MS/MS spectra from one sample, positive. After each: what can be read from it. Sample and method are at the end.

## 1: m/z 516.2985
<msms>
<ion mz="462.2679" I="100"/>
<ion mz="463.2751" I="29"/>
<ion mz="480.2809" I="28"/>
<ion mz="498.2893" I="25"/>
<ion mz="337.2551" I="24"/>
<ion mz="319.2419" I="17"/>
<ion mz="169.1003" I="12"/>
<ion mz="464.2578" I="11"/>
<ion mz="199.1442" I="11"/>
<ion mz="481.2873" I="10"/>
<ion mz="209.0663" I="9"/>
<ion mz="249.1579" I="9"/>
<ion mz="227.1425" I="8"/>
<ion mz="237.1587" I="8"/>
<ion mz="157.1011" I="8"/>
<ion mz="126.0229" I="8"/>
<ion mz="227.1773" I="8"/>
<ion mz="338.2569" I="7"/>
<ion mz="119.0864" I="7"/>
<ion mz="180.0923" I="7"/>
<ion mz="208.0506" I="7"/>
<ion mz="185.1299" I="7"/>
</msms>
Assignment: Likely formula C26H45NO7S ([M+H]+, ion C26H46NO7S+). tR 257 s.

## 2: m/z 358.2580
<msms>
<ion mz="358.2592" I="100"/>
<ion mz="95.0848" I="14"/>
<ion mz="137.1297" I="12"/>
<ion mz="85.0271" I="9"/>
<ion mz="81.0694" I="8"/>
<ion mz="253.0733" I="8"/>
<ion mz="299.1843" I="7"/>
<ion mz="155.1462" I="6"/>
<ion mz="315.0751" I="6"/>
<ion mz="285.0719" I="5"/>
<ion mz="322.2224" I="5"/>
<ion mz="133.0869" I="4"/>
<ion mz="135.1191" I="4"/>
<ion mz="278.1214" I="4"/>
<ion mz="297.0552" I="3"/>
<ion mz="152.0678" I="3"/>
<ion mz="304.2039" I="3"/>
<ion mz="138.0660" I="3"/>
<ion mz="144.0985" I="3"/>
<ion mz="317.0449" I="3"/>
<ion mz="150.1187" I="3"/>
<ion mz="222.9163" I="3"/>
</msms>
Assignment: Ion formula probably C19H36NO5+. A better scan would help confirm this. tR 271 s.

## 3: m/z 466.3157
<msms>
<ion mz="430.2949" I="100" assignment="C26H40NO4+"/>
<ion mz="412.2876" I="52"/>
<ion mz="209.1337" I="23"/>
<ion mz="337.2513" I="18" assignment="C24H33O+"/>
<ion mz="431.2973" I="16"/>
<ion mz="319.2468" I="15" assignment="C17H35O5+"/>
<ion mz="227.1383" I="11"/>
<ion mz="413.2897" I="11"/>
<ion mz="211.1468" I="10" assignment="C16H19+"/>
<ion mz="159.1165" I="10" assignment="C12H15+"/>
<ion mz="338.2586" I="10"/>
<ion mz="432.2991" I="9"/>
<ion mz="213.1637" I="9" assignment="C16H21+"/>
<ion mz="231.1824" I="8"/>
<ion mz="147.1152" I="8"/>
<ion mz="183.1182" I="8"/>
<ion mz="171.1170" I="8" assignment="C13H15+"/>
<ion mz="229.1592" I="8"/>
<ion mz="448.3073" I="6"/>
<ion mz="318.2054" I="6" assignment="C19H28NO3+"/>
<ion mz="119.0859" I="6" assignment="C9H11+"/>
<ion mz="449.3130" I="6"/>
</msms>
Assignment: [M+H]+ of C26H43NO6, probably glycocholic acid, CC(CCC(=O)NCC(=O)O)C1CCC2C3C(O)CC4CC(O)CCC4(C)C3CC(O)C12C. Class: Steroids and steroid derivatives. tR 283 s.
Structure candidates for C26H43NO6 [M+H]+, most likely first: glycocholic acid, CC(CCC(=O)NCC(=O)O)C1CCC2C3C(O)CC4CC(O)CCC4(C)C3CC(O)C12C 87%; none of these 13%

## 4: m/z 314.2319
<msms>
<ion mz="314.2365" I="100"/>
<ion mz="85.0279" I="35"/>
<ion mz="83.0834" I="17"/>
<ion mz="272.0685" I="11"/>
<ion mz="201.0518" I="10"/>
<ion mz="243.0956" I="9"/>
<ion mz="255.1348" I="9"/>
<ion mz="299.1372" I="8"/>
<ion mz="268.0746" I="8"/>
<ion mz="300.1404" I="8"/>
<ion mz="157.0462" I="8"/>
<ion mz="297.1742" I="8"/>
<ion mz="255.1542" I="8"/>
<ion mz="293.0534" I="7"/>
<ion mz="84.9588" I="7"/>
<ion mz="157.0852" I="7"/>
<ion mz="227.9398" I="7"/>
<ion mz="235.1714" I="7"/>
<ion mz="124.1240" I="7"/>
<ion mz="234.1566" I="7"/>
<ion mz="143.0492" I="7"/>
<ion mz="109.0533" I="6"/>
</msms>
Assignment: Low-mass fragments fit 157.0852 C8H13O3+, 85.0279 C4H5O2+. tR 255 s.

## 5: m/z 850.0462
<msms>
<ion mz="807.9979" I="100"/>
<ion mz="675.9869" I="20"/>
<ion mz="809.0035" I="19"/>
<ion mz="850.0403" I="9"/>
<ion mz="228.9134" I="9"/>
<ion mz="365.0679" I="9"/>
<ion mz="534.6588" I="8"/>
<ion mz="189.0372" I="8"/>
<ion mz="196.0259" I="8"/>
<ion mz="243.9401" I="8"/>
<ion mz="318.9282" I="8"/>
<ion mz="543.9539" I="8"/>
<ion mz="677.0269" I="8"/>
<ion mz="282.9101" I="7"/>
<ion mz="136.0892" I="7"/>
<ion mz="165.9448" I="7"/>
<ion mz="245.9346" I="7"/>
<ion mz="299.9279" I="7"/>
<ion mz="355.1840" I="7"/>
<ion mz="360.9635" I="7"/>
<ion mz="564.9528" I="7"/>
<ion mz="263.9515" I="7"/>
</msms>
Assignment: Neutral losses: C3H6 to 807.9979. tR 263 s.

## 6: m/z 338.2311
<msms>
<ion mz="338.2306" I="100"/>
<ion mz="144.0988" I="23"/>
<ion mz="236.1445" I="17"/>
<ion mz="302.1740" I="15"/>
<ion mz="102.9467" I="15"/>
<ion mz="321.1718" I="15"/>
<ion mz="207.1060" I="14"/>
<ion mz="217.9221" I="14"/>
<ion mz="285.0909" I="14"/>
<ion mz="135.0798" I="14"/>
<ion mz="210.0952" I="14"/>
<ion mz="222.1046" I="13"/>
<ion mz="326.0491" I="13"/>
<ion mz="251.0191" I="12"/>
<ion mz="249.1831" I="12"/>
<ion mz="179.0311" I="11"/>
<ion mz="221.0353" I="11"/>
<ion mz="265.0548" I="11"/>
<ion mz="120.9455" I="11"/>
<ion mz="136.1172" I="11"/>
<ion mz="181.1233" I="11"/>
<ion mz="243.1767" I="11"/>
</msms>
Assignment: Ion formula probably C19H32NO4+. A better scan would help confirm this. Some main peaks are unassigned, so the spectrum may be mixed. tR 267 s.

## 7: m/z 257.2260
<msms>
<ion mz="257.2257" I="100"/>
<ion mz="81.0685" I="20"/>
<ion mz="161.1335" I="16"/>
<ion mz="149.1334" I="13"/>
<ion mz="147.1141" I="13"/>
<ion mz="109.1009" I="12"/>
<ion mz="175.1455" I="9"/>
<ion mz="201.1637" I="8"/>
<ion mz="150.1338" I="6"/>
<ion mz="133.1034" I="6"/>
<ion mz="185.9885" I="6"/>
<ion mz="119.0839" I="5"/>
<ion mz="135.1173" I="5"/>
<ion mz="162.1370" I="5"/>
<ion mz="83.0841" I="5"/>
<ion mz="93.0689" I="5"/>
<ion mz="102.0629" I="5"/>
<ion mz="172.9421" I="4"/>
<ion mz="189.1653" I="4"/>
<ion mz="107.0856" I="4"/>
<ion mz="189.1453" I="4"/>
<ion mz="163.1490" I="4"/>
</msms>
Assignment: Ion formula probably C19H29+. A better scan would help confirm this. tR 284 s.

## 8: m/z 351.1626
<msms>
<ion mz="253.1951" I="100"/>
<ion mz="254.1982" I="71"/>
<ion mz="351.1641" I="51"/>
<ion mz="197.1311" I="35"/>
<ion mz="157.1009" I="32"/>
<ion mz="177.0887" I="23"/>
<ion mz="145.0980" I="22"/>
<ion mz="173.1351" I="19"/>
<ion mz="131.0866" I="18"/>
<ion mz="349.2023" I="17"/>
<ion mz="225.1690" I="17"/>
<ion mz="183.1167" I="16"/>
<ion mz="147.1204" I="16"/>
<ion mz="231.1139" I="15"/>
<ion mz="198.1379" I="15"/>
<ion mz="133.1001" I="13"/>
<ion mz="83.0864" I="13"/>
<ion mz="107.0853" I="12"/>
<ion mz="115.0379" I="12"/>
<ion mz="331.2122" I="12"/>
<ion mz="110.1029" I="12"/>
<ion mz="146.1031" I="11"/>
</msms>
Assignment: Low-mass fragments fit 157.1009 C12H13+, 133.1001 C10H13+, 115.0379 C5H7O3+, 107.0853 C8H11+. tR 259 s.

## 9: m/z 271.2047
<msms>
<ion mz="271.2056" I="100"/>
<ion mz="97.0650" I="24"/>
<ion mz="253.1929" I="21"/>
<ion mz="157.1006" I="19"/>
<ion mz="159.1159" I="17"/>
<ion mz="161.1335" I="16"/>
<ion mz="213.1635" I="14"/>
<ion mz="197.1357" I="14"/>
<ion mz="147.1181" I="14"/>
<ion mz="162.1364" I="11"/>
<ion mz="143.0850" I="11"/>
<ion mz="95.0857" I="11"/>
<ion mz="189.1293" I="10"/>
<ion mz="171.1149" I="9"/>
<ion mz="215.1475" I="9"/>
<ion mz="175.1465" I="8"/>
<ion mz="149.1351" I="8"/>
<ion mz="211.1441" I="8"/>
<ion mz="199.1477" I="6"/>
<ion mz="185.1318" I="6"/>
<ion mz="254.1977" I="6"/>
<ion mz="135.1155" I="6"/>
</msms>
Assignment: The ion is C19H27O+. A better scan would help confirm this. tR 258 s.

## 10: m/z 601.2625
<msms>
<ion mz="299.1378" I="100" assignment="C17H19N2O3+"/>
<ion mz="601.2655" I="43" assignment="precursor"/>
<ion mz="285.1234" I="24" assignment="C16H17N2O3+"/>
<ion mz="583.2488" I="19"/>
<ion mz="225.0992" I="15" assignment="C11H15NO4+•"/>
<ion mz="297.1260" I="13" assignment="C22H17O+"/>
<ion mz="303.1301" I="13" assignment="C13H21NO7+•"/>
<ion mz="227.1193" I="11"/>
<ion mz="287.1350" I="11"/>
<ion mz="300.1373" I="10" assignment="C21H18NO+"/>
<ion mz="226.1018" I="10" assignment="C6H16N3O6+"/>
<ion mz="299.1062" I="7" assignment="C21H15O2+"/>
<ion mz="223.0909" I="7" assignment="C7H15N2O6+"/>
<ion mz="225.1459" I="6"/>
<ion mz="265.1477" I="6"/>
<ion mz="275.0967" I="6" assignment="C9H15N4O6+"/>
<ion mz="358.0146" I="6"/>
<ion mz="425.1008" I="6" assignment="C26H17O6+"/>
<ion mz="208.8078" I="6"/>
<ion mz="209.1103" I="6"/>
<ion mz="153.0503" I="5" assignment="C3H9N2O5+"/>
<ion mz="192.0725" I="5"/>
</msms>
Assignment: Likely formula C33H36N4O7 ([M+H]+, ion C33H37N4O7+). Class: Tetrapyrroles and derivatives. A better scan would help confirm this. tR 265 s.

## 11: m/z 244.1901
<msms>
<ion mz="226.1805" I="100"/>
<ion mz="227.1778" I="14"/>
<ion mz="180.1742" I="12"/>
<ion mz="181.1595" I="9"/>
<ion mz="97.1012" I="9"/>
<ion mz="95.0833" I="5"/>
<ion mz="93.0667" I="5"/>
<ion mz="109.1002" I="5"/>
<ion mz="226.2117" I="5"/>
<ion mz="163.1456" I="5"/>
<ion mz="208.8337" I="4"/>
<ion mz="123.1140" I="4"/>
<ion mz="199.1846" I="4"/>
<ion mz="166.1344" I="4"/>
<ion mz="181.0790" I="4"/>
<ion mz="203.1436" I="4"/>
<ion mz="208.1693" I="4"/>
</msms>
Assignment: Likely formula C13H25NO3 ([M+H]+, ion C13H26NO3+). tR 265 s.

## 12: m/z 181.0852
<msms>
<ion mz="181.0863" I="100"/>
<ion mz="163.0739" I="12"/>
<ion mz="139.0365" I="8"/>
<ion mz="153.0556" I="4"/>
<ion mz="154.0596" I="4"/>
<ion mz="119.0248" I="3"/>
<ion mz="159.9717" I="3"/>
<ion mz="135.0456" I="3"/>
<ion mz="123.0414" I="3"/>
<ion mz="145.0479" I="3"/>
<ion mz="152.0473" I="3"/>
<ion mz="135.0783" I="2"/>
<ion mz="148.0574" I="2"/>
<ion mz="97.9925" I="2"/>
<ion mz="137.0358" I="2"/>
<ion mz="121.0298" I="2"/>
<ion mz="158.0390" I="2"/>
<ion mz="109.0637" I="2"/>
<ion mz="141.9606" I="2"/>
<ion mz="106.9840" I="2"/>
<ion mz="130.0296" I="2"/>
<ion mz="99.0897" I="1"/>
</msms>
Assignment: Ion formula probably C10H13O3+. tR 269 s.

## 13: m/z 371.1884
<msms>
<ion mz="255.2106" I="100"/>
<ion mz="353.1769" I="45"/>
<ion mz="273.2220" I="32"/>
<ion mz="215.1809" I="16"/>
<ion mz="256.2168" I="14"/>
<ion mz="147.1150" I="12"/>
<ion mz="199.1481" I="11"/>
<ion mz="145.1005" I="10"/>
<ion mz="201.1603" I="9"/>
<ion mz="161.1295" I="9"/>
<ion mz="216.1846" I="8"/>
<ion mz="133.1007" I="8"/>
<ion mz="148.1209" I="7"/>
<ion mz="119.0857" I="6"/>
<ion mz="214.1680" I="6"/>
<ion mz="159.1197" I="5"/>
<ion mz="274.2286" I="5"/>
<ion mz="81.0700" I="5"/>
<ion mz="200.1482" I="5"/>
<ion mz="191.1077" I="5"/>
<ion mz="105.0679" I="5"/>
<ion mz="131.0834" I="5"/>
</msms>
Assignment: The ion is C19H31O5S+. A better scan would help confirm this. Some main peaks are unassigned, so the spectrum may be mixed. tR 279 s.

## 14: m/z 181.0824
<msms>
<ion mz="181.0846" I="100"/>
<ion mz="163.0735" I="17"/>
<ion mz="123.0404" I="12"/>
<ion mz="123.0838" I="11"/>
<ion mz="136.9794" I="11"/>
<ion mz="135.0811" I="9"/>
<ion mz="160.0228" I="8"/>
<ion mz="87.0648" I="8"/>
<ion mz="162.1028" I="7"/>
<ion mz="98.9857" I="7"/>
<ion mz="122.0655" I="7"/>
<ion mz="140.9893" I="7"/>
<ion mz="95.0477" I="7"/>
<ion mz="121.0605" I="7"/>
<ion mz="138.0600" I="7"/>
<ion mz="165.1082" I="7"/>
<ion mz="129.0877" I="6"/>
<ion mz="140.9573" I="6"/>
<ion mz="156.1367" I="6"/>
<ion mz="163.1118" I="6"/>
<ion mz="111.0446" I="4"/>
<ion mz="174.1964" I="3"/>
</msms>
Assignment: Neutral losses: C2H4O2 to 121.0605. tR 268 s.

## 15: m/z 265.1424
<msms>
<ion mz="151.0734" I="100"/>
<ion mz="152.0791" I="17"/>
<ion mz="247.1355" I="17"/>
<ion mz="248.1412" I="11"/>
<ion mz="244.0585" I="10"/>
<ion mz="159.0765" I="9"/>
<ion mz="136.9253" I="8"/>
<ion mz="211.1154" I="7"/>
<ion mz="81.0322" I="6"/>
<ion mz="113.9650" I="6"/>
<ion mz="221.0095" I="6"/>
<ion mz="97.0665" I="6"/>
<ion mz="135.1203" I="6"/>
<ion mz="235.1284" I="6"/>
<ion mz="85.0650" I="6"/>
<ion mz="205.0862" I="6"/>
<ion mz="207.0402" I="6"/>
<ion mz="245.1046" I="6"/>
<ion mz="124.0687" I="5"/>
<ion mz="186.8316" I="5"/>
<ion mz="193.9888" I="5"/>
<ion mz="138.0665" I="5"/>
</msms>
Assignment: The ion is C15H21O4+. A better scan would help confirm this. Some main peaks are unassigned, so the spectrum may be mixed. tR 256 s.

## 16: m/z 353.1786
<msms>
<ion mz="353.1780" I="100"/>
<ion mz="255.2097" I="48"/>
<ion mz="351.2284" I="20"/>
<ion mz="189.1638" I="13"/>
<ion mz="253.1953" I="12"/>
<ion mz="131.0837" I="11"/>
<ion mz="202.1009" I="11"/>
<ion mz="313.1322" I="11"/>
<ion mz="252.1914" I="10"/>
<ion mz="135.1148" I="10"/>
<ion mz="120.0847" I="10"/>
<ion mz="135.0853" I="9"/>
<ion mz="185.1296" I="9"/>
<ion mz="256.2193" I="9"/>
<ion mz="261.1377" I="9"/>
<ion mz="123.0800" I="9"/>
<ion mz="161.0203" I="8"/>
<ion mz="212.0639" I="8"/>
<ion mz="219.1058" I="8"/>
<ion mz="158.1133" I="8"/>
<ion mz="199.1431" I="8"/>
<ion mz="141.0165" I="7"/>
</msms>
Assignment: Ion formula probably C19H29O4S+. Another ion of the same compound would help confirm this. tR 278 s.

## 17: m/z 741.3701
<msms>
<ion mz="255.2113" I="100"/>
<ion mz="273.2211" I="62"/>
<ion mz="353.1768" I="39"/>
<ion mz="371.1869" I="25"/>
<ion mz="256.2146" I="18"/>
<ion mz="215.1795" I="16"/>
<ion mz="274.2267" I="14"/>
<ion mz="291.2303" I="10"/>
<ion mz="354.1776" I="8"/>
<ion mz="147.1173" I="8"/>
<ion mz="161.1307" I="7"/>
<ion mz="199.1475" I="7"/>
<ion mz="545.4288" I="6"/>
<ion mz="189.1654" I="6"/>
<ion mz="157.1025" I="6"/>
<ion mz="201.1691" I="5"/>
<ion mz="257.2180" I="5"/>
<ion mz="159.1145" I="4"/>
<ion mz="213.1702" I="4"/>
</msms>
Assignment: The ion is C38H61O10S2+. Another ion of the same compound would help confirm this. tR 278 s.

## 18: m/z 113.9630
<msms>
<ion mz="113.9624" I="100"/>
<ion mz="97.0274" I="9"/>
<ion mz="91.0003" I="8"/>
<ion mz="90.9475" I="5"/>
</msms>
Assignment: Likely inorganic or metal-containing ion. A better scan would help confirm this. tR 263 s.

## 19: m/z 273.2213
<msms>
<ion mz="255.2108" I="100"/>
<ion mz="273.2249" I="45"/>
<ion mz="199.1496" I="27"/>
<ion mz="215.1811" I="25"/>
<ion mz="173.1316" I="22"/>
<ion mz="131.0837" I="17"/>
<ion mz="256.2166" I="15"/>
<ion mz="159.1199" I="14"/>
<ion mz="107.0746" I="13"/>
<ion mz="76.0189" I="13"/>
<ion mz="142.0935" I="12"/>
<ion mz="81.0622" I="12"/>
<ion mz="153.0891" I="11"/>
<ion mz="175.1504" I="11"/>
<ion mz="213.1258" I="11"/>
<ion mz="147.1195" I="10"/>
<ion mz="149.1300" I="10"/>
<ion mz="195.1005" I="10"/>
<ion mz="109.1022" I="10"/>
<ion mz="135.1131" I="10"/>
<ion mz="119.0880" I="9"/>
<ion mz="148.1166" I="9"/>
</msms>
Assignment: The ion is C19H29O+. tR 278 s.

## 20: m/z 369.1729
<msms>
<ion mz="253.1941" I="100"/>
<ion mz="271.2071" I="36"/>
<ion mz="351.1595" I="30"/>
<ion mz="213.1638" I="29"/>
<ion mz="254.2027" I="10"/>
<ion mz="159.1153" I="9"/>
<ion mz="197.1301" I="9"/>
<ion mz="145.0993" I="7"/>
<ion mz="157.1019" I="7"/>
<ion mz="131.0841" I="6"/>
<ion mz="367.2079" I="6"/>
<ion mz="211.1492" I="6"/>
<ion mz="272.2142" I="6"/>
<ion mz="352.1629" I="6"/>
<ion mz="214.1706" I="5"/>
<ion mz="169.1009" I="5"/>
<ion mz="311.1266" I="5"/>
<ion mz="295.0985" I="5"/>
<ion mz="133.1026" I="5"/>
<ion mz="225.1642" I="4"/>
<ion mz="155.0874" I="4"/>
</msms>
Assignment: The ion is C19H29O5S+. A better scan would help confirm this. Some main peaks are unassigned, so the spectrum may be mixed. tR 260 s.

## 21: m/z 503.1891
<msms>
<ion mz="263.0910" I="100" assignment="C14H15O5+"/>
<ion mz="159.0294" I="13"/>
<ion mz="447.6825" I="12"/>
<ion mz="250.1917" I="12" assignment="C16H26O2+•"/>
<ion mz="264.0891" I="11"/>
<ion mz="489.4851" I="10"/>
<ion mz="448.2365" I="9"/>
<ion mz="140.0688" I="9"/>
<ion mz="187.1471" I="8" assignment="C14H19+"/>
<ion mz="389.2555" I="8"/>
<ion mz="268.1537" I="8"/>
<ion mz="264.1515" I="8"/>
<ion mz="318.8535" I="8"/>
<ion mz="413.1543" I="8" assignment="C21H26NaO7+"/>
<ion mz="500.3528" I="8"/>
<ion mz="432.1586" I="7"/>
<ion mz="275.0833" I="7"/>
<ion mz="337.1938" I="7"/>
<ion mz="413.1240" I="7"/>
<ion mz="479.2637" I="7"/>
<ion mz="465.9844" I="7"/>
<ion mz="381.2333" I="6"/>
</msms>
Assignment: Ion formula probably C24H32NaO10+. A better scan would help confirm this. tR 272 s.

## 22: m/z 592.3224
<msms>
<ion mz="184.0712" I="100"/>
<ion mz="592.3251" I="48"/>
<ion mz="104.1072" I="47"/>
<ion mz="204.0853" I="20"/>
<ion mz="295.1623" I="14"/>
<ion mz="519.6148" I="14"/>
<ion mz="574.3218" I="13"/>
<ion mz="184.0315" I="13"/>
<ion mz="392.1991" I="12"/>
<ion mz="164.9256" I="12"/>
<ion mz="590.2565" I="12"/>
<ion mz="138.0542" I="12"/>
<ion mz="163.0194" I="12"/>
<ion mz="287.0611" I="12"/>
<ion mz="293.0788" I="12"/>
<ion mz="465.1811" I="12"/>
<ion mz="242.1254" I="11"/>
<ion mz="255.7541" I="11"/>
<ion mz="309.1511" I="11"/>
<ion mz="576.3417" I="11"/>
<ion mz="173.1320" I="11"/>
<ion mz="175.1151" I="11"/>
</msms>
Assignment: The ion is C28H51NO10P+. A better scan would help confirm this. tR 276 s.

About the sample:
Sample origin: Homo sapiens
Acquired on: maXis 4G
Preparation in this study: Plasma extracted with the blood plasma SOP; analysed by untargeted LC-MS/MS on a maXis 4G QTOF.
Material: blood plasma
Clinical group: liver cirrhosis
Project: Nobel twin study blood plasma
